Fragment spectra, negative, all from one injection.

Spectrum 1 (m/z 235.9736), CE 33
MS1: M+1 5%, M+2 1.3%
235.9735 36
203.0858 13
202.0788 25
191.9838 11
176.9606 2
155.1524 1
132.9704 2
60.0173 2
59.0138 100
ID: Losses from the precursor: CO2 to 191.9838. No formula scored well. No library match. Elutes at 265 s.

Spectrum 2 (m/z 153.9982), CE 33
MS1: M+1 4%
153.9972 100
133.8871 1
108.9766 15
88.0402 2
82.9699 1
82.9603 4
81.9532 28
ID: Reads as inorganic or metal-containing ion. (p = 0.80). Elutes at 271 s.

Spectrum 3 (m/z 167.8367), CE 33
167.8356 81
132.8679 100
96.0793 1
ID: Reads as inorganic or metal-containing ion. A better scan would help confirm this. (p = 0.78). Elutes at 271 s.

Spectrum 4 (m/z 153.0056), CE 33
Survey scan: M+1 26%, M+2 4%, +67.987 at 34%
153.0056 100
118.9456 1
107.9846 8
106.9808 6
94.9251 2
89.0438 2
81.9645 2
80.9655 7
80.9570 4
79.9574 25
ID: C3H6NO4S-; most likely C3H7NO4S as [M-H]-. No structure assigned. Likely class: Organic sulfonic acids and derivatives. The selected precursor is its M+1 isotope peak. (p = 0.93). Elutes at 271 s.

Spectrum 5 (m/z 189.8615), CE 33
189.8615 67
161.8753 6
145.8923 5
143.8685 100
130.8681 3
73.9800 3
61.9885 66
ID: Reads as inorganic or metal-containing ion. (p = 0.80). Elutes at 278 s.

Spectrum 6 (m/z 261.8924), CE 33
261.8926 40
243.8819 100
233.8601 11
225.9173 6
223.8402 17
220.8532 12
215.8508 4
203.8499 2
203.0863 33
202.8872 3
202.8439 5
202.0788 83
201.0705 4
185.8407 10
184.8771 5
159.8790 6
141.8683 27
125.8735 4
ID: Reads as inorganic or metal-containing ion. (p = 0.80). Elutes at 279 s.

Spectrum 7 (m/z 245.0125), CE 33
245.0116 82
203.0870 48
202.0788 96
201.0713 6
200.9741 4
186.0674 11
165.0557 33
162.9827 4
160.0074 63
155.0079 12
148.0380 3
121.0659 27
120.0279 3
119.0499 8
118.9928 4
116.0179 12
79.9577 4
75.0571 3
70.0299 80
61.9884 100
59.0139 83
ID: Tentative composition C9H9O6S-. The call may need more than this one scan. Some main peaks are unassigned, so the spectrum may be mixed. The spectrum may be mixed. Elutes at 283 s.

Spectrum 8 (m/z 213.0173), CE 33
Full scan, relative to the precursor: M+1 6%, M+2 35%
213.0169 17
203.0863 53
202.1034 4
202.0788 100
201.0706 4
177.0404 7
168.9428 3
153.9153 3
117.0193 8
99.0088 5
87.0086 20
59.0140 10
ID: Tentative composition C6H10ClO6-. The call may need more than this one scan. Some main peaks are unassigned, so the spectrum may be mixed. Elutes at 283 s.

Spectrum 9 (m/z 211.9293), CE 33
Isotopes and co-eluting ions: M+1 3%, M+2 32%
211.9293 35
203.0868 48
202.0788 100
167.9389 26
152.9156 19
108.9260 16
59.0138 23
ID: Losses from the precursor: CO2 to 167.9389. No formula scored well. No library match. Elutes at 284 s.

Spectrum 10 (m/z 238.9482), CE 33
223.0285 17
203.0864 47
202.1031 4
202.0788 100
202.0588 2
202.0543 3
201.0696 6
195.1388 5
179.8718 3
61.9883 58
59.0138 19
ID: Reads as salt cluster ion (C2H5N2O7PK-). (p = 0.95) The spectrum may be mixed. Elutes at 285 s.

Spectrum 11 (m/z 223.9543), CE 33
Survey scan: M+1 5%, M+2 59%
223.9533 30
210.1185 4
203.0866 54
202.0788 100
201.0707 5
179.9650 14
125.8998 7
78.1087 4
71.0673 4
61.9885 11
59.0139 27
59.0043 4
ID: Losses from the precursor: CO2 to 179.9650. No formula scored well. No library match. Elutes at 290 s.

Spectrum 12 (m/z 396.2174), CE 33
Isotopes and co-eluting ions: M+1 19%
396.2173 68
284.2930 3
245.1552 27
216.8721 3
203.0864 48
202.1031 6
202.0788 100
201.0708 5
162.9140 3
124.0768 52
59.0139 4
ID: Formula candidates: C24H30NO4- (score 0.66, explains 81%). The first would be C24H31NO4 as [M-H]-. Assuming C24H30NO4-: assigned ions: 245.1552 C16H21O2-, 201.0708 C16H9-, 124.0768 C7H10NO-. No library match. Elutes at 290 s.

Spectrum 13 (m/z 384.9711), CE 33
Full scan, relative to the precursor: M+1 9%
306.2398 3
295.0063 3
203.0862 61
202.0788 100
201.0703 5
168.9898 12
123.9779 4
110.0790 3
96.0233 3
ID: Formula candidates: C16H11Cl2O5S- (score 0.25, explains 61%). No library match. Elutes at 290 s.

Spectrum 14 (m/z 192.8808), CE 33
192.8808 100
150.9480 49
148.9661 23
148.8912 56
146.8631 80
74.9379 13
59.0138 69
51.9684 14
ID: Reads as inorganic or metal-containing ion. (p = 0.65) The spectrum may be mixed. Elutes at 292 s.

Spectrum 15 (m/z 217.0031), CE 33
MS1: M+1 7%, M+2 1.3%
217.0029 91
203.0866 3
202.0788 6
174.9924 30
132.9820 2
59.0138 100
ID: Losses from the precursor: C2H2O to 174.9924. Fragments with one fitting formula: 59.0138 C2H3O2-. No formula scored well. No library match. Elutes at 295 s.

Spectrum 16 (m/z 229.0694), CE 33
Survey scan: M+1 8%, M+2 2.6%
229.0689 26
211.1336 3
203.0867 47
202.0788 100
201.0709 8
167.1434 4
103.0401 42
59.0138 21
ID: Fragments with one fitting formula: 103.0401 C4H7O3-, 59.0138 C2H3O2-. No formula scored well. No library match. Elutes at 299 s.

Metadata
Acquired on: Thermo Orbitrap Exploris 120
Run type: pooled QC
Run details: chromatography: HILIC; ACQUITY UPLC BEH Amide (150 x 2.1 mm, 1.7 μm); material: Colon
Title: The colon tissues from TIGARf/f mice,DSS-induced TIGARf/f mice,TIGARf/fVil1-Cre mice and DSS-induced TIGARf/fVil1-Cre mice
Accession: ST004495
